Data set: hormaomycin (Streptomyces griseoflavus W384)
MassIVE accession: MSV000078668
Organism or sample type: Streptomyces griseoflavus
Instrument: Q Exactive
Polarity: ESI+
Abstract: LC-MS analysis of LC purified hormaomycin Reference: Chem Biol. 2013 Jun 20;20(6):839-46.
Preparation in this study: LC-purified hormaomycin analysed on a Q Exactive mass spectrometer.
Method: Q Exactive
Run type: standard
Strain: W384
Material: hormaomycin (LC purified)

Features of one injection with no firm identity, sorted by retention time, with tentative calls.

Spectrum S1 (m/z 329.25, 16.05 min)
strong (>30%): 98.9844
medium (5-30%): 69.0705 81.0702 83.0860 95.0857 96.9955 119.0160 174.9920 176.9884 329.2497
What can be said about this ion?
Fragments with one fitting formula: 95.0857 C7H11+, 83.0860 C6H11+, 81.0702 C6H9+, 69.0705 C5H9+.

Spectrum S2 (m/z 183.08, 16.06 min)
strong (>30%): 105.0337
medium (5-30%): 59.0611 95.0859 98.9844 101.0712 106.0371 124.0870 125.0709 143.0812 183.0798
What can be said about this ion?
Fragments with one fitting formula: 95.0859 C7H11+, 59.0611 C2H7N2+.

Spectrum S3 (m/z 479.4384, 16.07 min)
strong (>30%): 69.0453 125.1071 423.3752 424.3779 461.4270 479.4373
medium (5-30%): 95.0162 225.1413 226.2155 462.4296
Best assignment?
Fragments with one fitting formula: 125.1071 C7H13N2+, 69.0453 C3H5N2+.

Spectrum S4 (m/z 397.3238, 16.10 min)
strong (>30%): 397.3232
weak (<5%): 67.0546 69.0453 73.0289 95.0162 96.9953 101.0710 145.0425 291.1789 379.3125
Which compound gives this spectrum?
Fragments with one fitting formula: 101.0710 C4H9N2O+, 73.0289 C3H5O2+, 69.0453 C3H5N2+, 67.0546 C5H7+.

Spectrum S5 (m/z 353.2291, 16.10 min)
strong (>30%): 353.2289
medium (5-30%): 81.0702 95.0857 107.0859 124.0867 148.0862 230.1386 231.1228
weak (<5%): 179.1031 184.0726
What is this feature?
Fragments with one fitting formula: 124.0867 C6H10N3+, 107.0859 C8H11+, 95.0857 C7H11+, 81.0702 C6H9+.

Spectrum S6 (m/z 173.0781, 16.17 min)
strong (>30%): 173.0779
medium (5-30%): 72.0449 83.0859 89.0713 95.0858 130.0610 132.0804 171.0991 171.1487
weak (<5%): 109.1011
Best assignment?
Unknown.

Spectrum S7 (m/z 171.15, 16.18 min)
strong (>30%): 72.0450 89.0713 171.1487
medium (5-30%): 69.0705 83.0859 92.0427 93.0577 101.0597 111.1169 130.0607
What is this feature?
Fragments with one fitting formula: 111.1169 C8H15+, 89.0713 C3H9N2O+, 83.0859 C6H11+, 72.0450 C3H6NO+, 69.0705 C5H9+.

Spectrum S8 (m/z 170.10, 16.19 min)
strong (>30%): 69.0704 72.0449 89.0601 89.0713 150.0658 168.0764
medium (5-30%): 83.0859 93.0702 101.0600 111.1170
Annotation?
Fragments with one fitting formula: 111.1170 C8H15+, 93.0702 C7H9+, 89.0713 C3H9N2O+, 83.0859 C6H11+, 69.0704 C5H9+.

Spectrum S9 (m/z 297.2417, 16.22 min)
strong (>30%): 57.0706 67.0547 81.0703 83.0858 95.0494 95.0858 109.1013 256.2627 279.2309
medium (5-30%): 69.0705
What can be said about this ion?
Fragments with one fitting formula: 109.1013 C8H13+, 95.0858 C7H11+, 95.0494 C6H7O+, 83.0858 C6H11+, 81.0703 C6H9+, 69.0705 C5H9+, 67.0547 C5H7+, 57.0706 C4H9+.

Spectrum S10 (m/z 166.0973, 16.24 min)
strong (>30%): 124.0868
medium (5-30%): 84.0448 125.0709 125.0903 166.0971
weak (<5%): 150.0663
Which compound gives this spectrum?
Fragments with one fitting formula: 125.0709 C6H9N2O+, 124.0868 C6H10N3+, 84.0448 C4H6NO+.

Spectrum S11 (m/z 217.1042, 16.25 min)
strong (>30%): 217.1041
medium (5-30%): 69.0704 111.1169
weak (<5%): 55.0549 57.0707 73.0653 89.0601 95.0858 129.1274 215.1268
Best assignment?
Fragments with one fitting formula: 89.0601 C4H9O2+, 73.0653 C4H9O+, 55.0549 C4H7+.

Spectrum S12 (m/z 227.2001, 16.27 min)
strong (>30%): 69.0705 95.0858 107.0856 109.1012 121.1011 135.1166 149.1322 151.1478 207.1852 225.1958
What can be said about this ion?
Fragments with one fitting formula: 109.1012 C8H13+, 95.0858 C7H11+, 69.0705 C5H9+.

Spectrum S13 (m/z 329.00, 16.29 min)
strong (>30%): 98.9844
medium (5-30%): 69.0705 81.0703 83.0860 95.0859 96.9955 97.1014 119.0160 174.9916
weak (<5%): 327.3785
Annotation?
Fragments with one fitting formula: 97.1014 C7H13+, 95.0859 C7H11+, 83.0860 C6H11+, 81.0703 C6H9+, 69.0705 C5H9+.

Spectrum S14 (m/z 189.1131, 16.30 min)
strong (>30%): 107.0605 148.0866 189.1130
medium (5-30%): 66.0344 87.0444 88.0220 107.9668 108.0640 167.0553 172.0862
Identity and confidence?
Fragments with one fitting formula: 107.0605 C6H7N2+, 87.0444 C4H7O2+, 66.0344 C4H4N+.

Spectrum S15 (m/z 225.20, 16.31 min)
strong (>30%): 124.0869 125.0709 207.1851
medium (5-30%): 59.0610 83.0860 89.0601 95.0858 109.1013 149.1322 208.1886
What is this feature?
Unknown.

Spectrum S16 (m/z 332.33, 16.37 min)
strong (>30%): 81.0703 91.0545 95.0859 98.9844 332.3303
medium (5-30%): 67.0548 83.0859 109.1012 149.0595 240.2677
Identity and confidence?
Fragments with one fitting formula: 109.1012 C8H13+, 95.0859 C7H11+, 91.0545 C7H7+, 83.0859 C6H11+, 81.0703 C6H9+, 67.0548 C5H7+.

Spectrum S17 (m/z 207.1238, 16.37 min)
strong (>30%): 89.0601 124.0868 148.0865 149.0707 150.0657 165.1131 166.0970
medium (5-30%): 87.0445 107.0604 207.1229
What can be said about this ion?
Fragments with one fitting formula: 124.0868 C6H10N3+, 107.0604 C6H7N2+, 89.0601 C4H9O2+, 87.0445 C4H7O2+.

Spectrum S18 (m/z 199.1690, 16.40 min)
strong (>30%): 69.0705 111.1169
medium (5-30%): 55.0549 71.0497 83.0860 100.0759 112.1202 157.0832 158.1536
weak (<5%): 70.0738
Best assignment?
Fragments with one fitting formula: 111.1169 C8H15+, 83.0860 C6H11+, 71.0497 C4H7O+, 69.0705 C5H9+, 55.0549 C4H7+.

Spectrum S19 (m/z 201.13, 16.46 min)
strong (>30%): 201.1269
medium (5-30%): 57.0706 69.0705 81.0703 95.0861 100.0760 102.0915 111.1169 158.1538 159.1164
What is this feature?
Fragments with one fitting formula: 111.1169 C8H15+, 95.0861 C7H11+, 81.0703 C6H9+, 69.0705 C5H9+, 57.0706 C4H9+.

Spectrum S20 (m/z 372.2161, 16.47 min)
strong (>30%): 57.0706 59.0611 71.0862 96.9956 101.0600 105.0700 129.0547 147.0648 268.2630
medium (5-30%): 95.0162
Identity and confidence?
Fragments with one fitting formula: 129.0547 C6H9O3+, 105.0700 C8H9+, 101.0600 C5H9O2+, 71.0862 C5H11+, 59.0611 C2H7N2+, 57.0706 C4H9+.

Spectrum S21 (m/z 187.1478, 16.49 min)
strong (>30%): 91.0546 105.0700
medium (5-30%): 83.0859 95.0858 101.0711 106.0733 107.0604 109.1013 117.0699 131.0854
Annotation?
Fragments with one fitting formula: 131.0854 C10H11+, 117.0699 C9H9+, 109.1013 C8H13+, 105.0700 C8H9+, 95.0858 C7H11+, 91.0546 C7H7+, 83.0859 C6H11+.

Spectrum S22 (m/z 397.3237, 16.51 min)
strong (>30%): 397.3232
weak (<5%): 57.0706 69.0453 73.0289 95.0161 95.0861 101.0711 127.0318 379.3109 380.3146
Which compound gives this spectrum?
Fragments with one fitting formula: 101.0711 C4H9N2O+, 95.0861 C7H11+, 73.0289 C3H5O2+, 69.0453 C3H5N2+, 57.0706 C4H9+.

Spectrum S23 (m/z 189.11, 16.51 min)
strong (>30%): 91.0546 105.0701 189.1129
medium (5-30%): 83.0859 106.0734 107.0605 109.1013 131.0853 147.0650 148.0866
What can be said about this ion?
Fragments with one fitting formula: 107.0605 C6H7N2+.

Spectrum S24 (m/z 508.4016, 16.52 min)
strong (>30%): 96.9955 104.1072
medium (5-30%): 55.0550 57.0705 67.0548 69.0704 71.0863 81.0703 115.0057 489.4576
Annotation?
Fragments with one fitting formula: 104.1072 C5H14NO+, 81.0703 C6H9+, 71.0863 C5H11+, 69.0704 C5H9+, 67.0548 C5H7+, 57.0705 C4H9+.

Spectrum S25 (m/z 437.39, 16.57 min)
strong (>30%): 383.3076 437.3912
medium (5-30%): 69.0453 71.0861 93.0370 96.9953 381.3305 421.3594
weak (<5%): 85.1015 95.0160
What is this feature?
Fragments with one fitting formula: 85.1015 C6H13+, 71.0861 C5H11+, 69.0453 C3H5N2+.

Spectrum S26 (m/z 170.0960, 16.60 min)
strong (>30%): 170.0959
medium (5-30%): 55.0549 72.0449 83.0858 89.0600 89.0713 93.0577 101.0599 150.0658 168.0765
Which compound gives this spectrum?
Fragments with one fitting formula: 55.0549 C4H7+.

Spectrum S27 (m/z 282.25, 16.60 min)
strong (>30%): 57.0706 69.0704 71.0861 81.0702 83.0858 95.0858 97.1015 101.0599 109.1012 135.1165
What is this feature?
Ion formula probably C18H33O2+. The selected precursor is its M+1 isotope peak. Confidence 0.78.

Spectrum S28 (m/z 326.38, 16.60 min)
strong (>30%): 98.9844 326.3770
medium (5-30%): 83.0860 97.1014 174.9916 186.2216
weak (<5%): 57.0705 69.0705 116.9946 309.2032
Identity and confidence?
Fragments with one fitting formula: 97.1014 C7H13+, 83.0860 C6H11+, 69.0705 C5H9+.

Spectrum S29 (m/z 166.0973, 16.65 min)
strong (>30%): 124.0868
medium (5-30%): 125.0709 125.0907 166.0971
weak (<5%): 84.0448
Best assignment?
Fragments with one fitting formula: 125.0709 C6H9N2O+, 124.0868 C6H10N3+.

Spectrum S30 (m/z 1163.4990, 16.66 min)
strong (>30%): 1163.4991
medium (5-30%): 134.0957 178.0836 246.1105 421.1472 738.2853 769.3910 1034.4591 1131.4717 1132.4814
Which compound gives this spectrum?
Not annotated.

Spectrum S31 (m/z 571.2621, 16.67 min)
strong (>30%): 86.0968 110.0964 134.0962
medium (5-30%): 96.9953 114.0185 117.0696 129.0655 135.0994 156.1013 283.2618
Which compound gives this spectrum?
Fragments with one fitting formula: 134.0962 C9H12N+, 117.0696 C9H9+, 114.0185 C4H4NO3+, 110.0964 C7H12N+, 86.0968 C5H12N+.

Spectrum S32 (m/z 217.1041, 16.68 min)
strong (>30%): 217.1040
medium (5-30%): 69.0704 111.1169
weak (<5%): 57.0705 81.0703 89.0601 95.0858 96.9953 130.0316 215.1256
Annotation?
Fragments with one fitting formula: 89.0601 C4H9O2+, 81.0703 C6H9+, 57.0705 C4H9+.

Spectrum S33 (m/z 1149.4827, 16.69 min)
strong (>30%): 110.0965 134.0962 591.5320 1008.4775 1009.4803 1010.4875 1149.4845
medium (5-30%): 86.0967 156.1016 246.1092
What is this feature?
Fragments with one fitting formula: 134.0962 C9H12N+, 110.0965 C7H12N+, 86.0967 C5H12N+.

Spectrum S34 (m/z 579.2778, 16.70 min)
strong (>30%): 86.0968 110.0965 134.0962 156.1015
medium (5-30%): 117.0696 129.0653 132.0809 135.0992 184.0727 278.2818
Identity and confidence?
Fragments with one fitting formula: 134.0962 C9H12N+, 132.0809 C9H10N+, 117.0696 C9H9+, 110.0965 C7H12N+, 86.0968 C5H12N+.
